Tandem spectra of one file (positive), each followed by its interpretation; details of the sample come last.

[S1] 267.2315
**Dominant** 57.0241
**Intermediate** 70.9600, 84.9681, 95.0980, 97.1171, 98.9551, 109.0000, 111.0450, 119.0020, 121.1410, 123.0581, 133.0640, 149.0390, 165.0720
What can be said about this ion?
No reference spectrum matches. No confident formula. Retention 46.6 min.

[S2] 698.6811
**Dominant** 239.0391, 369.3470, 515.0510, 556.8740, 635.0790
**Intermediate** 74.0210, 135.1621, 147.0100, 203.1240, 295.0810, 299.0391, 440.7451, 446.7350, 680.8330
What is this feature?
Best ion formula, uncertain: C47H88NO2+. Some main peaks are unassigned, so the spectrum may be mixed. Retention 46.6 min.

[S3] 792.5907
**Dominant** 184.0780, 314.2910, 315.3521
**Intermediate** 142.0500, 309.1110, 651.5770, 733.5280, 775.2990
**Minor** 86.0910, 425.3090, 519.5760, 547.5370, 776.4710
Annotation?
Best ion formula, uncertain: C46H83NO7P+. Some main peaks are unassigned, so the spectrum may be mixed. Retention 46.7 min.

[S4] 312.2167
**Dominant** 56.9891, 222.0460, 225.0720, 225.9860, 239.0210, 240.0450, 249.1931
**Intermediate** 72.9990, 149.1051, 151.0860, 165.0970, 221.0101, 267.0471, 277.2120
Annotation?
Best ion formula, uncertain: C17H30NO4+. Another ion of the same compound would help confirm this. Some main peaks are unassigned, so the spectrum may be mixed. Retention 46.7 min.

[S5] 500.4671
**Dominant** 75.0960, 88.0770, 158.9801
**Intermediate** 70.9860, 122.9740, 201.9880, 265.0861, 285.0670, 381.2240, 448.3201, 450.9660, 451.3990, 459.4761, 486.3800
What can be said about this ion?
Best ion formula, uncertain: C30H62NO4+. Some main peaks are unassigned, so the spectrum may be mixed. Retention 46.6 min.

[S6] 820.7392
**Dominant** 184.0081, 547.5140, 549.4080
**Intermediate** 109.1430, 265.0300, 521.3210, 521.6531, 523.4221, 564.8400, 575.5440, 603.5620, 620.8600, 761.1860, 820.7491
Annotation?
Best ion formula, uncertain: C51H98NO6+. A better scan would help confirm this. Some main peaks are unassigned, so the spectrum may be mixed. Retention 46.6 min.

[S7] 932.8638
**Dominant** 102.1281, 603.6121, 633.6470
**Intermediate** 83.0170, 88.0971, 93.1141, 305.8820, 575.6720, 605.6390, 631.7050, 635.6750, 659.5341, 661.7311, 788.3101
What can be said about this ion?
Best ion formula, uncertain: C59H114NO6+. Retention 46.6 min.

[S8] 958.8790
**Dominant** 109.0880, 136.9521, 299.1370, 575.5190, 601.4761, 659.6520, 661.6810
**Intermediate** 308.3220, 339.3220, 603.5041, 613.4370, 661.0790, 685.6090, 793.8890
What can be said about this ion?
Composition C61H116NO6+; not identified further. Retention 46.6 min.

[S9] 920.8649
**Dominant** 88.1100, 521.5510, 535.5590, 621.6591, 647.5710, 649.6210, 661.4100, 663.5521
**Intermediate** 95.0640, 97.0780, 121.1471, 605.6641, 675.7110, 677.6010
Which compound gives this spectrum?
Best ion formula, uncertain: C58H114NO6+. Some main peaks are unassigned, so the spectrum may be mixed. Retention 46.6 min.

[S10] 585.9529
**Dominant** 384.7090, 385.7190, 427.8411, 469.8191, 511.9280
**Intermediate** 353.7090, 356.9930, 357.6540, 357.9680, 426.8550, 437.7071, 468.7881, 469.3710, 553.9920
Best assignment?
Likely inorganic or metal-containing ion. Retention 46.6 min.

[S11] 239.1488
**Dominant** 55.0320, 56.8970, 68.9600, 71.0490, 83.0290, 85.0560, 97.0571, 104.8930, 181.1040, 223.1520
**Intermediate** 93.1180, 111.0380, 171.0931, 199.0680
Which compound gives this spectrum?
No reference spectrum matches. No confident formula. Retention 46.7 min.

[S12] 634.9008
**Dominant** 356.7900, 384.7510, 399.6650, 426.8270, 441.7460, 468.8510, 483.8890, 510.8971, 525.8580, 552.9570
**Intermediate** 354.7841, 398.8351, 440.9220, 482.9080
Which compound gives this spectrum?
Likely inorganic or metal-containing ion. Retention 46.7 min.

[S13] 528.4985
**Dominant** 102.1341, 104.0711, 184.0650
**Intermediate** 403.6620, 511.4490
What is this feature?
Best ion formula, uncertain: C32H66NO4+. Some main peaks are unassigned, so the spectrum may be mixed. Retention 46.8 min.

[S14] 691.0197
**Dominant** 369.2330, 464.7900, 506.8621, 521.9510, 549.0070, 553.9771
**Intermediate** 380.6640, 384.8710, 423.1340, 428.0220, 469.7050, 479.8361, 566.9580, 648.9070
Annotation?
Likely inorganic or metal-containing ion. Retention 46.6 min.

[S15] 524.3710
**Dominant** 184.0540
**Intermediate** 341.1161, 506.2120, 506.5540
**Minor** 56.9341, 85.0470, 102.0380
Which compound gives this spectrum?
Composition C26H55NO7P+; not identified further. A better scan would help confirm this. Some main peaks are unassigned, so the spectrum may be mixed. Retention 46.7 min.

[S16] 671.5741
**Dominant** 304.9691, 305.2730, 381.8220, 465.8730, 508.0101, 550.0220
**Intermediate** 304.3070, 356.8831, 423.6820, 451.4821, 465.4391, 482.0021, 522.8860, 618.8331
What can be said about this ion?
Best ion formula, uncertain: C45H76NaO2+. Another ion of the same compound would help confirm this. Some main peaks are unassigned, so the spectrum may be mixed. Retention 46.7 min.

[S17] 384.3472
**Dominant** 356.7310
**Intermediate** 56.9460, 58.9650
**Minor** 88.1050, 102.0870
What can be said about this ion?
Best ion formula, uncertain: C23H46NO3+. Some main peaks are unassigned, so the spectrum may be mixed. Retention 46.6 min.

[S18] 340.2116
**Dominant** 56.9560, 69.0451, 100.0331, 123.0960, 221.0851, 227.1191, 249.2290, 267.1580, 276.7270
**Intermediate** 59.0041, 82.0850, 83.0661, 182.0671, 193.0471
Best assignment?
Best ion formula, uncertain: C18H30NO5+. A better scan would help confirm this. Some main peaks are unassigned, so the spectrum may be mixed. Retention 46.6 min.

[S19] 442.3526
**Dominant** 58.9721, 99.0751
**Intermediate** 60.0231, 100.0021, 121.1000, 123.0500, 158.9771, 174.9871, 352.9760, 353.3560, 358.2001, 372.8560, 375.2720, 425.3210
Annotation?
Best ion formula, uncertain: C25H48NO5+. Some main peaks are unassigned, so the spectrum may be mixed. Retention 46.7 min.

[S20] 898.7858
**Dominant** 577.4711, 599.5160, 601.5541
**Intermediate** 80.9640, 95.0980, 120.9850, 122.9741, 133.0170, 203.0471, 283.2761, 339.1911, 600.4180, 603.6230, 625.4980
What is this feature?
Best ion formula, uncertain: C57H104NO6+. Retention 46.6 min.

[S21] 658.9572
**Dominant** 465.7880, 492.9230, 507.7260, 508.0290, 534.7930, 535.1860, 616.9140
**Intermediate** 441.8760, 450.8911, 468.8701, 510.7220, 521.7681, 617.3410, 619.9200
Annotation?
Likely inorganic or metal-containing ion. Retention 46.6 min.

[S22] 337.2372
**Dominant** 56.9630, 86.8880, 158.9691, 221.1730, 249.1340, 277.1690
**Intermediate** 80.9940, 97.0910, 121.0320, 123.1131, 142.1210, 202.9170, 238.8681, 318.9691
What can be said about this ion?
Best ion formula, uncertain: C20H33O4+. Some main peaks are unassigned, so the spectrum may be mixed. Retention 46.7 min.

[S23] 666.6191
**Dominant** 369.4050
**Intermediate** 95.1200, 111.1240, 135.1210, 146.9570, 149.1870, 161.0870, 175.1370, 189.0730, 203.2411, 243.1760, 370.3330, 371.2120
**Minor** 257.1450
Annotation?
Composition C45H80NO2+; not identified further. A better scan would help confirm this. Some main peaks are unassigned, so the spectrum may be mixed. Retention 46.7 min.

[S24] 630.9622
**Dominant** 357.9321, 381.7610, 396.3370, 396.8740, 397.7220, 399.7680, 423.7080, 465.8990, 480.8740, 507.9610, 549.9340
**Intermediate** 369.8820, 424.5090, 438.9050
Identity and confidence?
Likely inorganic or metal-containing ion. Retention 46.7 min.

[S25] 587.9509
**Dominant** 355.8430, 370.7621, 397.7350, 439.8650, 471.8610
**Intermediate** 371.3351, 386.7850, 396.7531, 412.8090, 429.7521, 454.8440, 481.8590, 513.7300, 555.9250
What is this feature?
Likely inorganic or metal-containing ion. Retention 46.8 min.

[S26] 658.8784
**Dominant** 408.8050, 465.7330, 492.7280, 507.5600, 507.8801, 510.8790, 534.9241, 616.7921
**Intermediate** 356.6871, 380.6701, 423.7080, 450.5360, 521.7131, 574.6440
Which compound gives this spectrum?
Likely inorganic or metal-containing ion. Retention 46.6 min.

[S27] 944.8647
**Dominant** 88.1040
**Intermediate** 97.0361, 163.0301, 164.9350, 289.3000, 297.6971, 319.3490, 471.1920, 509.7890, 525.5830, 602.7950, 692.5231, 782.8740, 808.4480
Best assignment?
Best ion formula, uncertain: C60H114NO6+. Some main peaks are unassigned, so the spectrum may be mixed. Retention 46.6 min.

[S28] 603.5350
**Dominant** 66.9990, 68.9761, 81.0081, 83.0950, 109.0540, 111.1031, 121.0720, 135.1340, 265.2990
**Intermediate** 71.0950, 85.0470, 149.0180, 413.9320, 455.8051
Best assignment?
Best ion formula, uncertain: C39H71O4+. A better scan would help confirm this. Retention 46.7 min.

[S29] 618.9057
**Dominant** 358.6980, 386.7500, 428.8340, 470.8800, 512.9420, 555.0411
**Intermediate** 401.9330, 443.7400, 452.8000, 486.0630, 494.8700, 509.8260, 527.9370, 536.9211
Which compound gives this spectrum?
Likely inorganic or metal-containing ion. Retention 46.7 min.

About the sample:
Organism or sample type: Homo sapiens
MS platform: Orbitrap Eclipse
Material: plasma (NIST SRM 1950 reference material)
Method: MS/MS in quadrupole linear ion trap
Title: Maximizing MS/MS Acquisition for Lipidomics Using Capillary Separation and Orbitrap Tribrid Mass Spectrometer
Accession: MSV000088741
